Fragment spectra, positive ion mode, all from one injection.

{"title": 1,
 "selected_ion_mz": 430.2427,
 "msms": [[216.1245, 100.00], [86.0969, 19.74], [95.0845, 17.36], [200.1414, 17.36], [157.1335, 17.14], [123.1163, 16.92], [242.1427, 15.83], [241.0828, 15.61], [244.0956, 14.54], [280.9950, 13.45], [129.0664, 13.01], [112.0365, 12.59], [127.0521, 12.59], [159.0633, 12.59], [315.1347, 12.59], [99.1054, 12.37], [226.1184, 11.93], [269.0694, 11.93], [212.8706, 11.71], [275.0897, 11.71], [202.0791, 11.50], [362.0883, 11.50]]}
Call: Ion formula probably C21H36NO8+. This scan alone may not settle the call. RT 2.8 min.

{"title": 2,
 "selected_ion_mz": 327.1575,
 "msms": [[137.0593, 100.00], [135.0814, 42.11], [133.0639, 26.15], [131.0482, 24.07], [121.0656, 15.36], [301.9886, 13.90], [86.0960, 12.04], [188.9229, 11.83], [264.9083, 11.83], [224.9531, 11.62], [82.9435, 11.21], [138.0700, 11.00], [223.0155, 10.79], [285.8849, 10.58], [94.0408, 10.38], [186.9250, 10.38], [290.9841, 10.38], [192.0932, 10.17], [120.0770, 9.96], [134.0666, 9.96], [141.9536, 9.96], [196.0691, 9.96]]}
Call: Fragments with one fitting formula: 86.0960 C5H12N+. No confident formula. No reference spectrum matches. RT 3.1 min.

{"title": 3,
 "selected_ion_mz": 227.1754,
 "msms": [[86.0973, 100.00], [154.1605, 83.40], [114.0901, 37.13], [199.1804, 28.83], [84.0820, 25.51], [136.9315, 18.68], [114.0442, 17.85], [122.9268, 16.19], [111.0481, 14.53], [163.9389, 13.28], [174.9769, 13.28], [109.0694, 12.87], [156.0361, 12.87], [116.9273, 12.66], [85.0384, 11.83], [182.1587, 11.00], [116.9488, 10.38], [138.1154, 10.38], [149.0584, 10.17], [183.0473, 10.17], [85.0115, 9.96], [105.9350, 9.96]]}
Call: Composition C12H23N2O2+; not identified further. RT 3.2 min.

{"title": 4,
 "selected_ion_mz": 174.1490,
 "msms": [[86.0967, 100.00, "C5H12N+ loss of C4H8O2"], [132.1027, 10.47, "C6H14NO2+ loss of C3H6"], [84.9600, 10.14], [87.0969, 9.38], [90.9040, 7.96], [156.0905, 6.65], [165.1400, 5.34], [93.0573, 5.12], [85.0638, 4.91, "C5H9O+ loss of C4H11NO"], [99.0628, 4.80], [128.9487, 4.80], [107.0669, 4.47], [88.0133, 4.14], [91.0545, 4.14, "C7H7+ loss of C2H13NO2"], [133.9595, 4.14], [84.0092, 3.92], [110.9614, 3.60], [131.9268, 3.60], [151.9333, 3.60], [147.0441, 3.05]]}
Call: Likely formula C9H19NO2 ([M+H]+, ion C9H20NO2+). This scan alone may not settle the call. RT 2.6 min.

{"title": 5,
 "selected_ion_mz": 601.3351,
 "msms": [[203.1028, 100.00], [300.1691, 89.45], [141.1022, 52.34, "C7H13N2O+"], [86.0971, 44.80, "C5H12N+"], [272.1749, 42.58, "C16H22N3O+"], [301.1741, 27.44], [132.0797, 20.67, "C9H10N+"], [302.1692, 19.24], [187.0865, 17.66, "C11H11N2O+"], [187.1029, 14.83], [86.0610, 14.67], [130.0617, 14.36, "C4H8N3O2+"], [317.0034, 12.46], [84.0444, 12.15, "C4H6NO+"], [159.0929, 12.15], [420.6941, 11.99], [201.1193, 11.83], [399.2483, 11.51], [349.1943, 10.57], [183.1446, 10.10], [357.1139, 9.94, "C12H17N6O7+"], [161.0905, 9.62]]}
Call: Ion formula probably C30H45N6O7+. RT 2.7 min.

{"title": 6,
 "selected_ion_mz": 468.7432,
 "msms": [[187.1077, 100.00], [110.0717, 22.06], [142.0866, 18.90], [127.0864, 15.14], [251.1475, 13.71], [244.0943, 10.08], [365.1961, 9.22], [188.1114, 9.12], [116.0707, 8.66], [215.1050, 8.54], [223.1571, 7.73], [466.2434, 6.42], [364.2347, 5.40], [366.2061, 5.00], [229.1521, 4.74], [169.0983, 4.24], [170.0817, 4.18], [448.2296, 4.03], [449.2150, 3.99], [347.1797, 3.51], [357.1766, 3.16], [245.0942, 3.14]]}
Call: Fragments with one fitting formula: 142.0866 C7H12NO2+, 127.0864 C6H11N2O+, 116.0707 C5H10NO2+. No confident formula. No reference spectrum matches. RT 2.6 min.

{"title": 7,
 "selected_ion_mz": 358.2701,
 "msms": [[86.0970, 100.00, "C5H12N+"], [199.1767, 23.65], [140.0671, 13.72], [175.0859, 11.82, "C10H11N2O+"], [245.1825, 11.55], [170.0612, 10.05], [182.0298, 9.65], [197.1320, 9.10, "C15H17+"], [103.0486, 8.83], [302.1249, 8.56], [121.1010, 8.01, "C9H13+"], [230.1111, 8.01], [267.0829, 7.88], [80.0501, 7.75, "C5H6N+"], [81.0037, 7.47], [116.0748, 7.20], [225.1356, 7.20], [288.1245, 7.07], [171.1129, 6.93, "C8H15N2O2+"], [252.1020, 6.93], [230.0408, 6.79], [275.0359, 6.66]]}
Call: Likely formula C18H35N3O4 ([M+H]+, ion C18H36N3O4+). RT 2.7 min.
Structure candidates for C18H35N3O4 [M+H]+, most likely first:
- Leu-leu-leu, CC(C)CC(N)C(=O)NC(CC(C)C)C(=O)NC(CC(C)C)C(=O)O (30%)
- Ile-Ile-Ile, CCC(C)C(N)C(=O)NC(C(=O)NC(C(=O)O)C(C)CC)C(C)CC (13%)
- Leu-Ile-Ile, CCC(C)C(NC(=O)C(NC(=O)C(N)CC(C)C)C(C)CC)C(=O)O (6%)
- Leu-Leu-Ile, CCC(C)C(NC(=O)C(CC(C)C)NC(=O)C(N)CC(C)C)C(=O)O (4%)
- Ile-Ile-Leu, CCC(C)C(N)C(=O)NC(C(=O)NC(CC(C)C)C(=O)O)C(C)CC (4%)
- something else (43%)

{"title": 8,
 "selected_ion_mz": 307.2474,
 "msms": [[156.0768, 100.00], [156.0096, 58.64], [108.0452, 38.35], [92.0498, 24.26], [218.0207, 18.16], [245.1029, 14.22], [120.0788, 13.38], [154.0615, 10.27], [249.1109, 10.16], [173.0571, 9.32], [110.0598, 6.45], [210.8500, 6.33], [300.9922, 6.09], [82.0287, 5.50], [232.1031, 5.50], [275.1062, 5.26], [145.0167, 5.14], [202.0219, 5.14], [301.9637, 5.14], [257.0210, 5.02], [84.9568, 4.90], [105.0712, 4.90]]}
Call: Fragments with one fitting formula: 110.0598 C6H8NO+, 92.0498 C6H6N+, 82.0287 C4H4NO+. No confident formula. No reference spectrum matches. RT 3.4 min.

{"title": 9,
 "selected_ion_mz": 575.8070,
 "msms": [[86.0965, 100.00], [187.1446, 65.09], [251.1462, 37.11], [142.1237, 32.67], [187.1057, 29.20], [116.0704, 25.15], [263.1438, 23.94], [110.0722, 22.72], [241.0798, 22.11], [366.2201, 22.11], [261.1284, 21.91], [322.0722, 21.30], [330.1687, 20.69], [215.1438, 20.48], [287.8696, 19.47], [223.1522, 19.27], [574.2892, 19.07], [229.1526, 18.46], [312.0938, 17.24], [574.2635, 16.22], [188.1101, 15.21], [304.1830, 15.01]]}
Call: Fragments with one fitting formula: 116.0704 C5H10NO2+, 86.0965 C5H12N+. Possible markers: 86.0965 (leucine or isoleucine immonium). No confident formula. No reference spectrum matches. RT 2.7 min.

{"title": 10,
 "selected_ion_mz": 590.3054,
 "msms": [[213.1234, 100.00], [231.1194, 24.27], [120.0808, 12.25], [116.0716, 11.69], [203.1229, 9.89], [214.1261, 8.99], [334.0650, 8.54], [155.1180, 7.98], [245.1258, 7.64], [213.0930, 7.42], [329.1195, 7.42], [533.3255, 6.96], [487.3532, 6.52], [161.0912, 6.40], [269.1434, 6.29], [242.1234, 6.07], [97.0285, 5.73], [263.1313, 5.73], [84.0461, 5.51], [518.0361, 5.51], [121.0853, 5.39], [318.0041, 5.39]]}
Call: Fragments with one fitting formula: 161.0912 C6H13N2O3+, 155.1180 C8H15N2O+, 120.0808 C8H10N+, 97.0285 C5H5O2+. No confident formula. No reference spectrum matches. RT 2.9 min.

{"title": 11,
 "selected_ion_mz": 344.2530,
 "msms": [[86.0965, 100.00, "C5H12N+"], [185.1651, 34.52, "C10H21N2O+"], [229.1529, 26.05], [231.1732, 9.71, "C16H23O+"], [183.1455, 7.54], [199.1808, 6.88, "C11H23N2O+"], [87.1025, 4.82], [213.1574, 3.53], [132.1024, 3.41], [185.1284, 3.35], [230.1603, 3.02]]}
Call: Ion formula probably C17H34N3O4+. This scan alone may not settle the call. RT 2.6 min.

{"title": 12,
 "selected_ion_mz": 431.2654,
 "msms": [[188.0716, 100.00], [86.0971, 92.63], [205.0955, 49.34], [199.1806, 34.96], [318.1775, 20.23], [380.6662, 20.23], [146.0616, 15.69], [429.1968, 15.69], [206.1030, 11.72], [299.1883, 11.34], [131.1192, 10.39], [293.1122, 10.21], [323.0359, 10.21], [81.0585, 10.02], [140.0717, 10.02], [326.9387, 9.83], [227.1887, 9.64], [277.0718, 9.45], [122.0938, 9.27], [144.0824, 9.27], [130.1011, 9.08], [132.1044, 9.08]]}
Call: Composition C23H35N4O4+; not identified further. RT 2.9 min.

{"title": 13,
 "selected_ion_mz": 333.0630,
 "msms": [[333.0635, 100.00, "C12H14N4NaO4S+ precursor"], [130.0642, 52.39, "C9H8N+"], [156.0131, 16.35], [131.0683, 13.65], [187.9835, 10.16], [287.7085, 9.84], [196.0443, 9.20], [171.9438, 8.41], [285.0530, 7.93], [285.8856, 7.46], [133.0610, 7.14, "C4H9N2O3+"], [232.9253, 7.14], [81.0464, 6.98], [154.9398, 6.82, "C3NaO4S+"], [283.0983, 6.82], [245.1089, 6.67], [161.9913, 6.35, "C4HN3NaO3+"], [194.0206, 6.19], [173.0587, 5.87], [220.8692, 5.87], [313.2031, 5.87], [240.0106, 5.55]]}
Call: [M+Na]+ of C12H14N4O4S; best candidate, uncertain: Sulfadimethoxine, COc1cc(NS(=O)(=O)c2ccc(N)cc2)nc(OC)n1. Class: Benzene and substituted derivatives. Another ion of the same compound would help confirm this. RT 3.4 min.

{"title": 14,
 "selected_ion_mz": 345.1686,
 "msms": [[137.0596, 100.00, "C8H9O2+"], [133.0663, 38.79], [131.0487, 30.81, "C9H7O+"], [138.0614, 22.06], [163.0754, 16.74, "C10H11O2+"], [135.0788, 16.16], [170.1064, 11.60], [297.1300, 10.83], [325.0957, 9.89], [192.9152, 9.70], [243.1082, 9.50], [258.8684, 9.50], [166.0204, 9.31], [199.9846, 9.12], [252.0705, 9.12], [196.0637, 8.94], [215.0228, 8.94], [227.0887, 8.94], [172.0825, 8.75], [193.0508, 8.75], [254.9217, 8.75], [279.0753, 8.56]]}
Call: Ion formula probably C20H25O5+. RT 3.1 min.
Structure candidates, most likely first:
- Secoisolariciresinol, COc1cc(CC(CO)C(CO)Cc2ccc(O)c(OC)c2)ccc1O as [M+H-H2O]+ (20%)
- 3,4-Divanillyltetrahydrofuran, COc1cc(CC2COCC2Cc2ccc(O)c(OC)c2)ccc1O as [M+H]+ (6%)
- something else (74%)

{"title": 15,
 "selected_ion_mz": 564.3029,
 "msms": [[86.0971, 100.00, "C5H12N+"], [405.2137, 91.31, "C20H29N4O5+"], [120.0798, 69.63, "C8H10N+"], [320.1241, 54.35, "C15H18N3O5+"], [387.2029, 41.09, "C20H27N4O4+"], [143.1163, 35.84], [188.1430, 35.38, "C13H18N+"], [406.2144, 33.11], [240.1335, 32.42, "C11H18N3O3+"], [171.1137, 25.81], [258.1410, 23.74, "C6H20N5O6+"], [303.0988, 22.83, "C18H13N3O2+•"], [263.0996, 21.92], [177.0540, 21.01, "C10H9O3+"], [564.2981, 18.49, "C27H42N5O8+ precursor"], [317.2089, 17.81, "C18H27N3O2+•"], [169.1343, 16.89, "C9H17N2O+"], [240.1801, 15.06], [160.0940, 14.38], [380.1104, 14.38], [421.0342, 14.16], [483.1625, 14.16]]}
Call: Ion formula probably C27H42N5O8+. RT 2.8 min.

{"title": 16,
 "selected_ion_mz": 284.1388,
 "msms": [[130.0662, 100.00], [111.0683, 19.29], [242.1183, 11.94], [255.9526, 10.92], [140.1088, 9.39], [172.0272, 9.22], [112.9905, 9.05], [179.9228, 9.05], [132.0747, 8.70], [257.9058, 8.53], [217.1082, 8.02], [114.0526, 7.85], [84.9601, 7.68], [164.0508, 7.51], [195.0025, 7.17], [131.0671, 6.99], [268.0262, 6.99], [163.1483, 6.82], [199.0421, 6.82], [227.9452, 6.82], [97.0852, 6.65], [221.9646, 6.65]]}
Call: Ion formula probably C16H18N3O2+. RT 2.8 min.

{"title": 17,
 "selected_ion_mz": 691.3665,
 "msms": [[316.1502, 100.00, "C13H22N3O6+"], [298.1413, 95.17], [229.1160, 66.85, "C8H15N5O3+•"], [445.2065, 60.74], [207.1143, 45.83], [201.1237, 45.58, "C9H17N2O3+"], [330.1825, 37.21], [558.2978, 37.21, "C24H42N6O9+•"], [120.0805, 33.67, "C8H10N+"], [303.1740, 32.67, "C22H23O+"], [183.1140, 30.64], [463.2134, 30.64, "C17H31N6O9+"], [235.1116, 27.10, "C17H15O+"], [576.2987, 26.07], [384.2109, 22.28], [229.1543, 22.02, "C11H21N2O3+"], [208.1168, 21.52], [243.1502, 20.51], [155.1173, 20.00, "C8H15N2O+"], [230.1212, 19.75], [299.1268, 19.75, "C18H19O4+"], [534.0837, 17.72]]}
Call: Likely formula C33H50N6O10 ([M+H]+, ion C33H51N6O10+). Class: Polypeptides. This scan alone may not settle the call. RT 3.2 min.

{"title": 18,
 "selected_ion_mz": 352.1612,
 "msms": [[136.0614, 100.00, "C5H6N5+"], [85.0653, 28.61, "C5H9O+"], [217.1077, 15.12], [152.0591, 12.27], [169.0860, 8.39, "C9H13O3+"], [137.0608, 7.35], [121.0647, 6.87, "C8H9O+"], [249.1495, 6.02], [156.0811, 5.71, "C11H10N+"], [262.1162, 5.53], [132.0103, 5.16], [230.1163, 4.98], [86.0654, 4.92], [86.0971, 4.19, "C5H12N+"], [285.0941, 3.77], [173.1021, 3.64], [169.1334, 3.40], [262.1994, 3.28], [319.1826, 3.22], [130.0873, 3.16], [97.0337, 3.10], [150.0905, 3.10]]}
Call: Likely formula C15H21N5O5 ([M+H]+, ion C15H22N5O5+). RT 2.6 min.
Structure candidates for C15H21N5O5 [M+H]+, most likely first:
- CCCCC(=O)OC1C(O)C(CO)OC1n1cnc2c(N)ncnc21 (14%)
- CCCCC(=O)OCC1OC(n2cnc3c(N)ncnc32)C(O)C1O (11%)
- CC(C)CC(=O)OCC1OC(n2cnc3c(N)ncnc32)C(O)C1O (5%)
- something else (70%)

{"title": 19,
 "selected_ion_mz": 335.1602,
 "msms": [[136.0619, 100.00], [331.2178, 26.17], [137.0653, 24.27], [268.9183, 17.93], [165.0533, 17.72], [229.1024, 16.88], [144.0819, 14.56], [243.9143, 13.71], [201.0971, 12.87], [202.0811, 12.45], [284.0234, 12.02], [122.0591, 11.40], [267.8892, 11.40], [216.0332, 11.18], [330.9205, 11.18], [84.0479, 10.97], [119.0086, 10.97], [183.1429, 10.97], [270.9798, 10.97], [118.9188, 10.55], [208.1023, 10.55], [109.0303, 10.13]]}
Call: No confident formula. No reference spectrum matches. RT 3.0 min.

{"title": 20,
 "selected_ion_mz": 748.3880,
 "msms": [[328.2233, 100.00], [136.0764, 71.97, "C8H10NO+"], [197.1284, 57.57, "C10H17N2O2+"], [292.1300, 47.49], [169.1329, 38.72, "C9H17N2O+"], [231.1689, 27.98], [421.1706, 27.69], [181.0956, 25.56, "C7H11N5O+•"], [457.2683, 24.46, "C26H37N2O5+"], [275.1039, 20.04, "C15H11N6+"], [329.2267, 18.73], [748.3859, 14.76, "C35H54N7O11+ precursor"], [293.1318, 9.76], [258.1113, 9.12, "C15H16NO3+"], [264.1327, 7.84], [280.1642, 7.63], [170.1372, 7.57], [84.0434, 7.39, "C4H6NO+"], [120.0818, 7.03], [199.1110, 6.76, "C14H15O+"], [198.1336, 6.49], [209.0908, 6.21]]}
Call: Tentatively CC(C)CC(NC(=O)C(NC(=O)C1CCCN1C(=O)C(CCC(=O)O)NC(=O)C(CCC(N)=O)NC(=O)C(N)Cc1ccc(O)cc1)C(C)C)C(=O)O or a related isomer (C35H53N7O11, [M+H]+). Class: Carboxylic acids and derivatives. RT 2.6 min.
Structure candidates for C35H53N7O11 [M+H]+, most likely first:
- CC(C)CC(NC(=O)C(NC(=O)C1CCCN1C(=O)C(CCC(=O)O)NC(=O)C(CCC(N)=O)NC(=O)C(N)Cc1ccc(O)cc1)C(C)C)C(=O)O (37%)
- something else (63%)

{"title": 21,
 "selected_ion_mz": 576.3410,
 "msms": [[120.0807, 100.00, "C8H10N+"], [330.1799, 34.64, "C18H24N3O3+"], [229.1564, 26.95, "C14H19N3+•"], [86.0964, 17.04, "C5H12N+"], [187.1098, 15.78, "C11H13N3+•"], [269.1896, 14.11, "C19H25O+"], [183.1131, 13.96, "C9H15N2O2+"], [331.1801, 13.96], [433.2799, 13.96, "C23H37N4O4+"], [235.1072, 12.01, "C12H15N2O3+"], [303.1671, 11.87], [121.0810, 10.33], [496.2278, 9.36], [173.0898, 8.94], [383.9379, 8.66], [174.1298, 8.52], [233.1677, 8.52], [348.1916, 8.52, "C18H26N3O4+"], [288.1555, 8.38, "C12H22N3O5+"], [358.1830, 8.38], [417.2552, 8.24, "C27H33N2O2+"], [222.1043, 8.10]]}
Call: Ion formula probably C29H46N5O7+. This scan alone may not settle the call. RT 3.1 min.

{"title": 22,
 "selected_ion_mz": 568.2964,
 "msms": [[169.1332, 100.00, "C9H17N2O+"], [197.1267, 25.56, "C8H15N5O+•"], [338.1375, 24.30], [328.2264, 12.82, "C21H30NO2+"], [255.1003, 11.66, "C16H15O3+"], [170.1380, 10.69], [409.2082, 9.80, "C19H29N4O6+"], [241.0844, 9.17], [231.1774, 8.37], [199.1756, 7.57], [213.1226, 7.30, "C10H17N2O3+"], [215.1395, 6.85, "C10H19N2O3+"], [536.1824, 6.50], [181.1012, 6.23, "C14H13+"], [285.1390, 6.14], [179.1595, 5.70], [228.1619, 5.70], [341.1743, 5.61, "C21H25O4+"], [167.0827, 5.52], [299.1118, 5.43, "C14H19O7+"], [420.1634, 5.43], [520.2892, 5.34]]}
Call: Ion formula probably C26H42N5O9+. This scan alone may not settle the call. RT 2.8 min.

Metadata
Source given for the study: multiple bacteria species
Acquired on: maXis
This injection: extract: methanol; time: 72 h anaerobic incubation; method: polar C18 reverse phase, positive ESI, maXis Q-ToF; strain: Bacteroides sp. 4_1_36; material: bacterial culture; medium: fecal culture medium with bile salts
Data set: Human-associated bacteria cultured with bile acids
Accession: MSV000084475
